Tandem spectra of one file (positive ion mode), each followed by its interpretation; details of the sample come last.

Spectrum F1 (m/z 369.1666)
big peaks (>20%):
255.098 [C11H15N2O5+ (loss of C6H10O2)],351.155 [C17H23N2O6+ (loss of H2O)],369.166 [precursor]
mid-size peaks (5-20%):
163.087 [C9H11N2O+],237.086 [C11H13N2O4+ (loss of C6H12O3)]
small peaks (<5%):
221.823,366.886
Interpretation: Best ion formula, uncertain: C17H25N2O7+. A better scan would help confirm this. Elutes at 8.9 min.

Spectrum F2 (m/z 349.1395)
big peaks (>20%):
98.060 [C5H8NO+],124.039 [C6H6NO2+],126.055 [C6H8NO2+],154.050 [C7H8NO3+ (loss of C10H13NO3)],164.107 [C10H14NO+ (loss of C7H7NO5)],180.102 [C10H14NO2+ (loss of C7H7NO4)],198.112 [C10H16NO3+ (loss of C7H5NO3)],210.113 [C11H16NO3+ (loss of C6H5NO3)],238.108 [C12H16NO4+ (loss of C5H5NO2)]
mid-size peaks (5-20%):
152.107 [C9H14NO+ (loss of C8H7NO5)]
Interpretation: Best ion formula, uncertain: C17H21N2O6+. Elutes at 9.0 min.

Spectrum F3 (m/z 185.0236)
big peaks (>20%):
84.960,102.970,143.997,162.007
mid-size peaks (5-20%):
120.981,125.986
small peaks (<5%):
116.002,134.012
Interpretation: Likely calcium adduct ion: CaC5H9N2O3+. Elutes at 9.0 min.

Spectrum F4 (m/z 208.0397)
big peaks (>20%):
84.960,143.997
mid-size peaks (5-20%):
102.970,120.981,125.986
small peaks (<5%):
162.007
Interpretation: Likely calcium adduct ion: CaC7H10N3O2+. Elutes at 9.2 min.

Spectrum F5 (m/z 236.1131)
big peaks (>20%):
159.065 [C7H11O4+ (loss of C2H7NO2)]
mid-size peaks (5-20%):
136.053 [C8H8O2+•],142.123
Interpretation: Likely triacetin, CC(=O)OCC(COC(C)=O)OC(C)=O or a close isomer (C9H14O6, [M+NH4]+). Elutes at 9.3 min.
Ranked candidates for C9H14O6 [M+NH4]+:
triacetin, CC(=O)OCC(COC(C)=O)OC(C)=O (44%)
something else (56%)

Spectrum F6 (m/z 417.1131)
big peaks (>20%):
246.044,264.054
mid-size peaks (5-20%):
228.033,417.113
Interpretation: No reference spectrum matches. Ranked ion formulas (unconfirmed): C20H21N2O6S+, score 0.12. Elutes at 9.4 min.

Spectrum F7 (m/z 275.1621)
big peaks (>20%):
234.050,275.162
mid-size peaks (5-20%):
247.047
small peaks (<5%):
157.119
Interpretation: The ion is C15H24NaO3+. Another ion of the same compound would help confirm this. Elutes at 9.4 min.

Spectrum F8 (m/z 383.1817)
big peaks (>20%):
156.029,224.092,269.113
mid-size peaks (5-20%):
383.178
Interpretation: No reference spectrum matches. Ranked ion formulas (unconfirmed): C18H27N2O7+, score 0.30. Elutes at 9.5 min.

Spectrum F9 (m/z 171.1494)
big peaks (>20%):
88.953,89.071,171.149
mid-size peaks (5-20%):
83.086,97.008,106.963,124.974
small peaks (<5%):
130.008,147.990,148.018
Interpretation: Ion C9H19N2O+, likely [M+H]+ of C9H18N2O; structure open. Elutes at 9.7 min.

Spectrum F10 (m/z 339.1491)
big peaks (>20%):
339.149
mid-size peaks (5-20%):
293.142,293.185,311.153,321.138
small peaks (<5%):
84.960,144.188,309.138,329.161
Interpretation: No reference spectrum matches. No formula scored well. Neutral losses: H2O to 321.138, CO to 311.153, CH2O to 309.138, CH2O2 to 293.142. Elutes at 9.7 min.

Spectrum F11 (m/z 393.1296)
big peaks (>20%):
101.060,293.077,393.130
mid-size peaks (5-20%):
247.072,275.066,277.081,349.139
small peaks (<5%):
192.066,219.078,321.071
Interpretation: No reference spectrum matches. Ranked ion formulas (unconfirmed): C18H21N2O8+, score 0.68. If right, neutral C18H20N2O8, [M+H]+. Assuming C18H21N2O8+: fragment formulas: 349.139 C17H21N2O6+, 321.071 C14H13N2O7+, 293.077 C13H13N2O6+, 277.081 C13H13N2O5+, 275.066 C13H11N2O5+, 247.072 C12H11N2O4+, 192.066 C10H10NO3+, 101.060 C5H9O2+. Neutral losses: CO2 to 349.139, C6H10O4 to 247.072. Elutes at 10.1 min.

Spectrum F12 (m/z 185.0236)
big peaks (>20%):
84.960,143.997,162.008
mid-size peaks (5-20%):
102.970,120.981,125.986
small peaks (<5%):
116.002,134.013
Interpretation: Likely calcium adduct ion: CaC5H9N2O3+. Elutes at 10.2 min.

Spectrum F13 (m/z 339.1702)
big peaks (>20%):
224.095 [C14H12N2O+•],339.171 [precursor]
mid-size peaks (5-20%):
210.079 [C13H10N2O+•],237.102 [C15H13N2O+ (loss of C5H10O2)],268.084 [C15H12N2O3+•]
small peaks (<5%):
184.887,208.098,250.074,307.143 [C19H19N2O2+ (loss of CH4O)],324.149
Interpretation: Ion C20H23N2O3+, likely [M+H]+ of C20H22N2O3; structure open. Elutes at 10.4 min.

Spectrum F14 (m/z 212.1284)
big peaks (>20%):
88.953,96.045 [C5H6NO+ (loss of C6H12O2)],152.107 [C9H14NO+ (loss of C2H4O2)],212.128 [precursor]
mid-size peaks (5-20%):
106.963,110.060 [C6H8NO+ (loss of C5H10O2)],129.979,147.990
small peaks (<5%):
185.071
Interpretation: Best ion formula, uncertain: C11H18NO3+. Elutes at 10.4 min.

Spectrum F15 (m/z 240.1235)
big peaks (>20%):
96.045 [C5H6NO+ (loss of C7H12O3)],152.107 [C9H14NO+ (loss of C3H4O3)],212.128 [C11H18NO3+ (loss of CO)]
mid-size peaks (5-20%):
124.039 [C6H6NO2+ (loss of C6H12O2)],180.102 [C10H14NO2+ (loss of C2H4O2)]
small peaks (<5%):
84.045,110.060 [C6H8NO+ (loss of C6H10O3)],156.066 [C7H10NO3+ (loss of C5H8O)]
Interpretation: Ion C12H18NO4+, likely [M+H]+ of C12H17NO4; structure open. Elutes at 10.4 min.

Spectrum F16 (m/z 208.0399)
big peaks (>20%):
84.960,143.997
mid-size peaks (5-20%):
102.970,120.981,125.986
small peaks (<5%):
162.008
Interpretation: Likely calcium adduct ion: CaC7H10N3O2+. Elutes at 10.6 min.

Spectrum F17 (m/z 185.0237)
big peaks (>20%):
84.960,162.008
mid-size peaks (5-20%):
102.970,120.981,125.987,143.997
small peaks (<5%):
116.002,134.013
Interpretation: Likely calcium adduct ion: CaC5H9N2O3+. Elutes at 10.7 min.

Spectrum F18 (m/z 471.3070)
big peaks (>20%):
202.108 [C9H16NO4+],324.217 [C18H30NO4+ (loss of C6H13NO3)],371.218 [C18H31N2O6+ (loss of C6H12O)],471.307 [precursor]
mid-size peaks (5-20%):
81.070 [C6H9+],123.117 [C9H15+],162.076 [C6H12NO4+],331.187 [C15H27N2O6+ (loss of C9H16O)]
small peaks (<5%):
84.045 [C4H6NO+],424.303
Interpretation: Best ion formula, uncertain: C24H43N2O7+. Elutes at 11.1 min.

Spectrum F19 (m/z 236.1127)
big peaks (>20%):
159.065 [C7H11O4+ (loss of C2H7NO2)],176.053
small peaks (<5%):
117.055
Interpretation: [M+NH4]+ of C9H14O6; a weak lead is triacetin, CC(=O)OCC(COC(C)=O)OC(C)=O or something close to it. Elutes at 11.1 min.
Ranked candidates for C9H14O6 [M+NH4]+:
triacetin, CC(=O)OCC(COC(C)=O)OC(C)=O (48%)
something else (52%)

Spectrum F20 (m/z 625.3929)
big peaks (>20%):
86.097 [C5H12N+],181.134 [C10H17N2O+],209.129 [C11H17N2O2+],265.154 [C14H21N2O3+],292.165 [C15H22N3O3+],322.213 [C17H28N3O3+],393.250,476.287 [C24H38N5O5+ (loss of C6H15NO3)],589.371 [C30H49N6O6+ (loss of 2 H2O)],607.381 [C30H51N6O7+ (loss of H2O)]
Interpretation: Ion C30H53N6O8+, likely [M+H]+ of C30H52N6O8; structure open. Elutes at 11.2 min.

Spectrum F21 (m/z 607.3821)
big peaks (>20%):
86.097 [C5H12N+],181.134 [C10H17N2O+],209.129 [C11H17N2O2+],292.165,322.213 [C17H28N3O3+],476.288 [C24H38N5O5+ (loss of C6H13NO2)],589.374 [C30H49N6O6+ (loss of H2O)]
mid-size peaks (5-20%):
265.154,310.175 [C15H24N3O4+],393.251 [C20H33N4O4+]
Interpretation: Ion C30H51N6O7+, likely [M+H]+ of C30H50N6O7; structure open. Likely class: Carboxylic acids and derivatives. Elutes at 11.2 min.

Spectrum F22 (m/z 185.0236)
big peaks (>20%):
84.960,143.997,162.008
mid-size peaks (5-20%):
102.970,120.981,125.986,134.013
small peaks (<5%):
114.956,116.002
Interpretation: Likely calcium adduct ion: CaC5H9N2O3+. Elutes at 11.3 min.

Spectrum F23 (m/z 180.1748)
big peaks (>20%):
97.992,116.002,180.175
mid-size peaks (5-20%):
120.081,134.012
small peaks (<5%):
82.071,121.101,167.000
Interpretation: Best ion formula, uncertain: C12H22N+. Possibly formed in the source. Some main peaks are unassigned, so the spectrum may be mixed. Elutes at 11.4 min.

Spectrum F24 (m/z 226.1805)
big peaks (>20%):
84.960,162.008,163.148 [C12H19+ (loss of CH5NO2)],180.175 [C12H22N+ (loss of CH2O2)],226.180 [precursor]
mid-size peaks (5-20%):
81.070 [C6H9+ (loss of C7H15NO2)],83.086 [C6H11+ (loss of C7H13NO2)],95.086 [C7H11+ (loss of C6H13NO2)],107.086 [C8H11+ (loss of C5H13NO2)],143.997
Interpretation: Best ion formula, uncertain: C13H24NO2+. Elutes at 11.5 min.

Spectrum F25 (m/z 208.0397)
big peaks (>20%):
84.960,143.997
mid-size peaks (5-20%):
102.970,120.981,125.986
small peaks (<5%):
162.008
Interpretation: Likely calcium adduct ion: CaC7H10N3O2+. Elutes at 11.5 min.

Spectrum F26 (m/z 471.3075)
big peaks (>20%):
102.091 [C5H12NO+],471.306 [precursor]
mid-size peaks (5-20%):
81.070 [C6H9+],84.081 [C5H10N+],123.117 [C9H15+]
small peaks (<5%):
184.169 [C11H22NO+]
Interpretation: Best ion formula, uncertain: C24H43N2O7+. Elutes at 11.5 min.

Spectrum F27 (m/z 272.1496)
big peaks (>20%):
152.107 [C9H14NO+ (loss of C4H8O4)],212.128 [C11H18NO3+ (loss of C2H4O2)]
mid-size peaks (5-20%):
184.134 [C10H18NO2+ (loss of C3H4O3)],272.150 [precursor]
Interpretation: Ion C13H22NO5+, likely [M+H]+ of C13H21NO5; structure open. Likely class: Carboxylic acids and derivatives. Elutes at 11.8 min.

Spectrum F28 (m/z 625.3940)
big peaks (>20%):
86.097 [C5H12N+],181.134 [C10H17N2O+],209.129 [C11H17N2O2+],322.213 [C17H28N3O3+],393.250
mid-size peaks (5-20%):
157.134 [C8H17N2O+],185.128 [C9H17N2O2+],268.165 [C13H22N3O3+],294.215,589.372 [C30H49N6O6+ (loss of 2 H2O)]
Interpretation: Best ion formula, uncertain: C30H53N6O8+. Elutes at 11.9 min.

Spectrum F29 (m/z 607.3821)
big peaks (>20%):
86.097 [C5H12N+],181.134 [C10H17N2O+],209.129 [C11H17N2O2+],322.213 [C17H28N3O3+],393.250 [C20H33N4O4+]
mid-size peaks (5-20%):
153.139 [C9H17N2+],157.134 [C8H17N2O+],185.129 [C9H17N2O2+],215.140 [C10H19N2O3+],268.166 [C13H22N3O3+]
Interpretation: Best ion formula, uncertain: C30H51N6O7+. Elutes at 12.0 min.
Ranked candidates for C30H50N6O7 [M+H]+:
fusahexin, CC(C)CC1NC(=O)C(C)NC(=O)C(CC(C)C)NC(=O)C(CC(C)C)NC(=O)C2CCC3OC(C)C(NC1=O)C(=O)N32 (10%)
CCC(C)C1NC(=O)C2CC=CN2C(=O)C(C(C)O)NC(=O)C(CC(C)C)NC(=O)C(C)NC(=O)C(CC(C)C)NC1=O (in silico) (7%)
something else (83%)

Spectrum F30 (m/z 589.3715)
big peaks (>20%):
86.097 [C5H12N+],181.134 [C10H17N2O+],209.129 [C11H17N2O2+],322.213 [C17H28N3O3+]
mid-size peaks (5-20%):
153.139 [C9H17N2+],157.134 [C8H17N2O+],185.128 [C9H17N2O2+],197.129 [C10H17N2O2+],268.166 [C13H22N3O3+]
small peaks (<5%):
393.249 [C20H33N4O4+ (loss of C10H16N2O2)]
Interpretation: Best ion formula, uncertain: C30H49N6O6+. Elutes at 12.0 min.

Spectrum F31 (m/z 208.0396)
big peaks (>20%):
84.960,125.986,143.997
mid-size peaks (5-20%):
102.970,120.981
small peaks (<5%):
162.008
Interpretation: Likely calcium adduct ion: CaC7H10N3O2+. Elutes at 12.0 min.

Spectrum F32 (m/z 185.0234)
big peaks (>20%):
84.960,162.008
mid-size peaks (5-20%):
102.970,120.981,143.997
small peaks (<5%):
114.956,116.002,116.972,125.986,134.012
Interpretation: Likely calcium adduct ion: CaC5H9N2O3+. Elutes at 12.1 min.

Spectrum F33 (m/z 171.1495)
big peaks (>20%):
88.953,89.071 [C3H9N2O+ (loss of C6H10)],171.149 [precursor]
mid-size peaks (5-20%):
83.086 [C6H11+ (loss of C3H8N2O)],106.963
small peaks (<5%):
124.974,147.991,148.019
Interpretation: Ion C9H19N2O+, likely [M+H]+ of C9H18N2O; structure open. Elutes at 12.2 min.

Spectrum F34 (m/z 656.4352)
big peaks (>20%):
86.097 [C5H12N+],181.134 [C10H17N2O+],209.129 [C11H17N2O2+],322.212 [C17H28N3O3+],393.251,589.370 [C30H49N6O6+ (loss of CH9NO2)]
mid-size peaks (5-20%):
157.134 [C8H17N2O+],185.129 [C9H17N2O2+],268.165 [C13H22N3O3+],381.250
Interpretation: Ion C31H58N7O8+, likely [M+NH4]+ of C31H54N6O8; structure open. Elutes at 12.3 min.

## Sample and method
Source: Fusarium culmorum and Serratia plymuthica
Acquired on: Q-Exactive
Preparation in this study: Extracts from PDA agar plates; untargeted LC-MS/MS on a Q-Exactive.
Treatment: co-culture interaction zone
Medium: PDA agar
Data set: Fusarium - Serratia Interaction
